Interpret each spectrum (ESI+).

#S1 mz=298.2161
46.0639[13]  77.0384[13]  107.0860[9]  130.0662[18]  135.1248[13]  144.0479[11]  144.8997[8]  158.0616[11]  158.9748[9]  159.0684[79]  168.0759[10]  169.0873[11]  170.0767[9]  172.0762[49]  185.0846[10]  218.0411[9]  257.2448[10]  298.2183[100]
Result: Ion C20H28NO+, likely [M+H]+ of C20H27NO; structure open. Likely class: Quinolines and derivatives. This scan alone may not settle the call. It comes off at 16.7 min.
Fragment ions: 77.0384 C6H5+; 107.0860 C8H11+; 130.0662 C9H8N+; 159.0684 C10H9NO+•; 172.0762 C11H10NO+; 185.0846 C12H11NO+•; 298.2183 precursor

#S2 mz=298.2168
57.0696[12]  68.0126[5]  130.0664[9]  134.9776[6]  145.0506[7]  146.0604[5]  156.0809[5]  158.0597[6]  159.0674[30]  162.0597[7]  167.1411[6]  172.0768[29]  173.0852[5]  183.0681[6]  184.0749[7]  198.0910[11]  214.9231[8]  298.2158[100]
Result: Ion C20H28NO+, likely [M+H]+ of C20H27NO; structure open. Likely class: Quinolines and derivatives. It comes off at 16.7 min.
Fragment ions: 57.0696 C4H9+; 68.0126 C3H2NO+; 146.0604 C9H8NO+; 156.0809 C11H10N+; 158.0597 C10H8NO+; 159.0674 C10H9NO+•; 172.0768 C11H10NO+; 198.0910 C13H12NO+; 298.2158 precursor

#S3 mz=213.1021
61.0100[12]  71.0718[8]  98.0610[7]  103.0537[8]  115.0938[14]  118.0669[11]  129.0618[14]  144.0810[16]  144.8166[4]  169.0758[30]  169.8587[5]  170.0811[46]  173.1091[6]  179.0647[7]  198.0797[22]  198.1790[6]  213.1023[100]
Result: Composition C13H13N2O+; not identified further. It comes off at 16.7 min.

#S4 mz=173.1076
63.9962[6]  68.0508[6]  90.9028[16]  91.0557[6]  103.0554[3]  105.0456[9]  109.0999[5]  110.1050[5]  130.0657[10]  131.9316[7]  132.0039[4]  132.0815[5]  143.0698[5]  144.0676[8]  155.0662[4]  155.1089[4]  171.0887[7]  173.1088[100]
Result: Best ion formula, uncertain: C11H13N2+. This scan alone may not settle the call. It comes off at 16.7 min.

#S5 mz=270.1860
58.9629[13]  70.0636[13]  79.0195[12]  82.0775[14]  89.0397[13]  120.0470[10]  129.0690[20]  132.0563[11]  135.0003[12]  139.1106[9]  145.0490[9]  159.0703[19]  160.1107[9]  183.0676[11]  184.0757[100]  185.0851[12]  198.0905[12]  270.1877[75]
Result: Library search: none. Ranked ion formulas (unconfirmed): C18H24NO+ (27% of fragment height). It comes off at 16.6 min.

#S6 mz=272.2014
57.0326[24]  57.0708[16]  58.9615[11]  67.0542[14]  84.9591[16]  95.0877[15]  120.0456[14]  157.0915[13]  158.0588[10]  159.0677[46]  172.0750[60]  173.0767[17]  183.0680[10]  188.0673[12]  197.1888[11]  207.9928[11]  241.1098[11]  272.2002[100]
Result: Ion C18H26NO+, likely [M+H]+ of C18H25NO; structure open. It comes off at 16.6 min.

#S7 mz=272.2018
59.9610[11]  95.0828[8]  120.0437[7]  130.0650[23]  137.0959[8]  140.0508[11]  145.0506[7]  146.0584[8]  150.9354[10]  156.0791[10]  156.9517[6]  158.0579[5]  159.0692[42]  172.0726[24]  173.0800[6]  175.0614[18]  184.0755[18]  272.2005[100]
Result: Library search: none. No confident formula. By mass alone: 137.0959 C9H13O+, 130.0650 C9H8N+. It comes off at 16.7 min.

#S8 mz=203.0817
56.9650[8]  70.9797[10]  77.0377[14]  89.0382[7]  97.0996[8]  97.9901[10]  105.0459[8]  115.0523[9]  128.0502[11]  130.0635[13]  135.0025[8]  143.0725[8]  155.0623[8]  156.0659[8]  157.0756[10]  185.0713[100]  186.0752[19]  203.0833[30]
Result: [M+H]+ of C11H10N2O2, probably Vasicinone, O=c1c2ccccc2nc2n1CCC2O. This scan alone may not settle the call. It comes off at 16.7 min.
Possible structures for C11H10N2O2 [M+H]+ (probability): 0.83 Vasicinone, O=c1c2ccccc2nc2n1CCC2O; 0.17 not listed
Fragment ions: 77.0377 C6H5+ phenyl; 89.0382 C7H5+; 128.0502 C9H6N+ (C2H5NO2 lost); 157.0756 C10H9N2+ (CH2O2 lost); 185.0713 C11H9N2O+ (H2O lost); 203.0833 precursor

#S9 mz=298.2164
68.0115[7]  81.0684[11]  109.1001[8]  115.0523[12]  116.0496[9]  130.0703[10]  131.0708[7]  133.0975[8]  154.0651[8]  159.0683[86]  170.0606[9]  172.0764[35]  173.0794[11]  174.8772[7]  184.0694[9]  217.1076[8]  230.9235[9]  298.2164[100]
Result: Ion C20H28NO+, likely [M+H]+ of C20H27NO; structure open. Likely class: Quinolines and derivatives. It comes off at 16.7 min.
Possible structures for C20H27NO [M+H]+ (probability): 0.05 3-ethyl-2-non-1-enyl-1H-quinolin-4-one, CCCCCCCC=Cc1[nH]c2ccccc2c(=O)c1CC; 0.04 2-undec-3-enyl-1H-quinolin-4-one, CCCCCCCC=CCCc1cc(=O)c2ccccc2[nH]1; 0.03 2-[(Z)-undec-4-enyl]-1H-quinolin-4-one, CCCCCCC=CCCCc1cc(=O)c2ccccc2[nH]1; 0.88 not listed
Fragment ions: 116.0496 C8H6N+; 154.0651 C11H8N+; 159.0683 C10H9NO+•; 170.0606 C11H8NO+; 172.0764 C11H10NO+; 298.2164 precursor

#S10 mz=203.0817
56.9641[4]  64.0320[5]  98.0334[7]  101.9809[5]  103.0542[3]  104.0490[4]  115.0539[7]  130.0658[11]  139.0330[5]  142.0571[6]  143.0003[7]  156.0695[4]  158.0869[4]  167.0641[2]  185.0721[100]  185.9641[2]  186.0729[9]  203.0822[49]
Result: [M+H]+ of C11H10N2O2, probably Vasicinone, O=c1c2ccccc2nc2n1CCC2O. This scan alone may not settle the call. It comes off at 16.7 min.
Possible structures for C11H10N2O2 [M+H]+ (probability): 0.82 Vasicinone, O=c1c2ccccc2nc2n1CCC2O; 0.18 not listed
Fragment ions: 104.0490 C7H6N+ (C4H5NO2 lost); 115.0539 C9H7+ (C2H4N2O2 lost); 130.0658 C9H8N+ (C2H3NO2 lost); 185.0721 C11H9N2O+ (H2O lost); 203.0822 precursor

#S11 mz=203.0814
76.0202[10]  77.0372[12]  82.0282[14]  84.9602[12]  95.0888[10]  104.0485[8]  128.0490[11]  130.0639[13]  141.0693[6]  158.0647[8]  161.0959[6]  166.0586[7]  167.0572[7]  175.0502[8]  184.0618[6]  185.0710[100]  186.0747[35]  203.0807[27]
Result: [M+H]+ of C11H10N2O2, probably Vasicinone, O=c1c2ccccc2nc2n1CCC2O. This scan alone may not settle the call. It comes off at 16.6 min.
Possible structures for C11H10N2O2 [M+H]+ (probability): 0.81 Vasicinone, O=c1c2ccccc2nc2n1CCC2O; 0.19 not listed
Fragment ions: 82.0282 C4H4NO+; 128.0490 C9H6N+ (C2H5NO2 lost); 175.0502 C9H7N2O2+ (C2H4 lost); 185.0710 C11H9N2O+ (H2O lost); 203.0807 precursor

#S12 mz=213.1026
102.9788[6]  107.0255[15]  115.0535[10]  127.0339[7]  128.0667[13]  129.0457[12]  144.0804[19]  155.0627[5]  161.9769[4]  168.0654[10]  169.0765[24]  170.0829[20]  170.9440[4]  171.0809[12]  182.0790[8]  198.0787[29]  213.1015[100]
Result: [M+H]+ of C13H12N2O; a weak lead is Harmine, COc1ccc2c(c1)[nH]c1c(C)nccc12 or something close to it. It comes off at 16.7 min.
Possible structures for C13H12N2O [M+H]+ (probability): 0.43 Harmine, COc1ccc2c(c1)[nH]c1c(C)nccc12; 0.09 6-Methoxyharman, COc1ccc2[nH]c3c(C)nccc3c2c1; 0.48 not listed
Fragment ions: 115.0535 C9H7+ (C4H6N2O lost); 129.0457 C8H5N2+ (C5H8O lost); 144.0804 C10H10N+ (C3H3NO lost); 169.0765 C11H9N2+ (C2H4O lost); 171.0809 C12H11O+ (CH2N2 lost); 198.0787 C12H10N2O+•; 213.1015 precursor

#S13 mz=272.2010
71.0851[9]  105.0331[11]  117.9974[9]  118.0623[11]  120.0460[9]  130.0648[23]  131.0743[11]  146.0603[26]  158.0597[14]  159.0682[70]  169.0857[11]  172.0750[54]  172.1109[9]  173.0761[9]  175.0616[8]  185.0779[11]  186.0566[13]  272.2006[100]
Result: Ion C18H26NO+, likely [M+H]+ of C18H25NO; structure open. It comes off at 16.7 min.
Possible structures for C18H25NO [M+H]+ (probability): 0.15 2-Nonylquinolin-4(1h)-One, CCCCCCCCCc1cc(=O)c2ccccc2[nH]1; 0.85 not listed
Fragment ions: 71.0851 C5H11+; 105.0331 C7H5O+; 130.0648 C9H8N+; 146.0603 C9H8NO+; 158.0597 C10H8NO+; 159.0682 C10H9NO+•; 172.0750 C11H10NO+; 272.2006 precursor

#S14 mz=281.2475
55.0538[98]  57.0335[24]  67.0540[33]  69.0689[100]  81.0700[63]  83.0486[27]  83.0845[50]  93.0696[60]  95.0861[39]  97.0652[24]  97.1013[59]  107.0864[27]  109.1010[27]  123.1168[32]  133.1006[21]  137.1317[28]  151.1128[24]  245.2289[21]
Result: Composition C18H33O2+; not identified further. It comes off at 16.7 min.
Fragment ions: 55.0538 C4H7+; 57.0335 C3H5O+; 67.0540 C5H7+; 81.0700 C6H9+; 83.0486 C5H7O+; 93.0696 C7H9+; 95.0861 C7H11+; 97.0652 C6H9O+; 97.1013 C7H13+; 107.0864 C8H11+; 109.1010 C8H13+; 123.1168 C9H15+; 133.1006 C10H13+; 151.1128 C10H15O+

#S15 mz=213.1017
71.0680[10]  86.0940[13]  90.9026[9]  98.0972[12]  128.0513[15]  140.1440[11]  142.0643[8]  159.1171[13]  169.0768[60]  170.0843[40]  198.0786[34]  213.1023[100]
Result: Ion C13H13N2O+, likely [M+H]+ of C13H12N2O; structure open. This scan alone may not settle the call. It comes off at 16.7 min.
Possible structures for C13H12N2O [M+H]+ (probability): 0.39 Harmine, COc1ccc2c(c1)[nH]c1c(C)nccc12; 0.09 6-Methoxyharman, COc1ccc2[nH]c3c(C)nccc3c2c1; 0.52 not listed
Fragment ions: 169.0768 C11H9N2+ (C2H4O lost); 170.0843 C11H10N2+•; 198.0786 C12H10N2O+•; 213.1023 precursor

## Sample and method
Species: Pseudomonas aeruginosa
Acquired on: timsTOF Pro
Preparation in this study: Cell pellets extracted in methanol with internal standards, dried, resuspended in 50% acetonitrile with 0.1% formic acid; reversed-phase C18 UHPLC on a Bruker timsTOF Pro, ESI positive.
Medium: LB medium
Material: bacterial cell pellet
Strain: isolate MHH17704
Method: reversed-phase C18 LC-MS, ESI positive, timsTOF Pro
Time: grown to OD600 about 2
Extract: methanol
Data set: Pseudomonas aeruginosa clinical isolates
